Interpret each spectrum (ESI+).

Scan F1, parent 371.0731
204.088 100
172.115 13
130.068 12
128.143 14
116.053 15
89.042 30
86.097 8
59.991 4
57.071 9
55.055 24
Low-mass fragments fit 128.143 C8H18N+, 86.097 C5H12N+, 57.071 C4H9+, 55.055 C4H7+. Tentative formulas, best first: C15H19N2O5S2+ 0.11. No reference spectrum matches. Retention 2219 s.

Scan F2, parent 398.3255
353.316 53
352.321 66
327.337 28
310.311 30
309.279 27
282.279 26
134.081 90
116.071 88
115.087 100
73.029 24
Composition C23H44NO4+; not identified further. Likely class: Fatty Acyls. Retention 2218 s.
Annotated peaks: 352.321: C22H42NO2+ (loss of CH2O2); 310.311: C20H40NO+ (loss of C3H4O3); 309.279: C20H37O2+ (loss of C3H7NO2); 282.279: C18H36NO+; 134.081: C5H12NO3+; 116.071: C5H10NO2+; 73.029: C3H5O2+

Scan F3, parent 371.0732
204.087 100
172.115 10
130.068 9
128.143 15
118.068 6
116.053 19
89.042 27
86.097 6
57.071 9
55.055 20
Low-mass fragments fit 128.143 C8H18N+, 86.097 C5H12N+, 57.071 C4H9+, 55.055 C4H7+. Tentative formulas, best first: C15H19N2O5S2+ 0.11. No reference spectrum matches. Retention 2221 s.

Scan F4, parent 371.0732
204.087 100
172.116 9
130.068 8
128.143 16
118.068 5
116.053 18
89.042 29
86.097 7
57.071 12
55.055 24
Low-mass fragments fit 128.143 C8H18N+, 86.097 C5H12N+, 57.071 C4H9+, 55.055 C4H7+. Tentative formulas, best first: C15H19N2O5S2+ 0.11. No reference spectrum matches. Retention 2224 s.

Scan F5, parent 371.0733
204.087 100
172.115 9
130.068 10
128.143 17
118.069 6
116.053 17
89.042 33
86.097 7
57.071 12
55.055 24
Low-mass fragments fit 128.143 C8H18N+, 86.097 C5H12N+, 57.071 C4H9+, 55.055 C4H7+. Tentative formulas, best first: C15H19N2O5S2+ 0.14. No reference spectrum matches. Retention 2218 s.

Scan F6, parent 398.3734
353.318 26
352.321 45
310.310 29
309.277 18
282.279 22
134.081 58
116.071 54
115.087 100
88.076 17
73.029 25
Neutral losses: C2H7N to 353.318. Low-mass fragments fit 134.081 C5H12NO3+, 116.071 C5H10NO2+, 115.087 C5H11N2O+, 88.076 C4H10NO+, 73.029 C3H5O2+. No formula scored well. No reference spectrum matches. Retention 2217 s.

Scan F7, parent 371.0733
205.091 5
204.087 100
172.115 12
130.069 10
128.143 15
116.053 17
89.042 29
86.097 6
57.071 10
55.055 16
Low-mass fragments fit 128.143 C8H18N+, 86.097 C5H12N+, 57.071 C4H9+, 55.055 C4H7+. Tentative formulas, best first: C15H19N2O5S2+ 0.11. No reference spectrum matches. Retention 2222 s.

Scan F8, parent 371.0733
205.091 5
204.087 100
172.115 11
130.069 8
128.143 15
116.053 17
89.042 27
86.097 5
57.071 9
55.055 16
Low-mass fragments fit 128.143 C8H18N+, 86.097 C5H12N+, 57.071 C4H9+, 55.055 C4H7+. Tentative formulas, best first: C15H19N2O5S2+ 0.11. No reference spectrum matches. Retention 2219 s.

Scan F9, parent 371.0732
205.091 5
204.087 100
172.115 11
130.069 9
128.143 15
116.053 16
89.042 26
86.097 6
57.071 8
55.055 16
Low-mass fragments fit 128.143 C8H18N+, 86.097 C5H12N+, 57.071 C4H9+, 55.055 C4H7+. Tentative formulas, best first: C15H19N2O5S2+ 0.12. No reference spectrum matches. Retention 2217 s.

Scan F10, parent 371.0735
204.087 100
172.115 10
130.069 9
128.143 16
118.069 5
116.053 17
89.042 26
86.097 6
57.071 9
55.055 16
Low-mass fragments fit 128.143 C8H18N+, 86.097 C5H12N+, 57.071 C4H9+, 55.055 C4H7+. No formula scored well. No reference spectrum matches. Retention 2225 s.

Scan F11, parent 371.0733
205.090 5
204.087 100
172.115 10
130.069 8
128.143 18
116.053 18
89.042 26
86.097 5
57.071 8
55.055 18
Low-mass fragments fit 128.143 C8H18N+, 86.097 C5H12N+, 57.071 C4H9+, 55.055 C4H7+. Tentative formulas, best first: C15H19N2O5S2+ 0.14. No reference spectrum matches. Retention 2220 s.

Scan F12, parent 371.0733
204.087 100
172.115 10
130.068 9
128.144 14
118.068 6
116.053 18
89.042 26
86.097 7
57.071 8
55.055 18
Low-mass fragments fit 128.144 C8H18N+, 86.097 C5H12N+, 57.071 C4H9+, 55.055 C4H7+. No formula scored well. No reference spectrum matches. Retention 2224 s.

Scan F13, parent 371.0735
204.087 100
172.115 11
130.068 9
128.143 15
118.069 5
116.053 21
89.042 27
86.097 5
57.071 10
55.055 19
Low-mass fragments fit 128.143 C8H18N+, 86.097 C5H12N+, 57.071 C4H9+, 55.055 C4H7+. No formula scored well. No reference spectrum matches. Retention 2223 s.

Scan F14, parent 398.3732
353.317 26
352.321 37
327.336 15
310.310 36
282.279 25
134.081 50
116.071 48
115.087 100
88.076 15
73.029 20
Neutral losses: C2H7N to 353.317. Low-mass fragments fit 134.081 C5H12NO3+, 116.071 C5H10NO2+, 115.087 C5H11N2O+, 88.076 C4H10NO+, 73.029 C3H5O2+. No formula scored well. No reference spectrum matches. Retention 2216 s.

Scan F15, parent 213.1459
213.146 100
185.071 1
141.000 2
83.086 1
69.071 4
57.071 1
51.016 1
Low-mass fragments fit 57.071 C4H9+. No formula scored well. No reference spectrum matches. Retention 2226 s.

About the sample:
Source given for the study: environmental samples
Method: carboxylic derivatization
Study: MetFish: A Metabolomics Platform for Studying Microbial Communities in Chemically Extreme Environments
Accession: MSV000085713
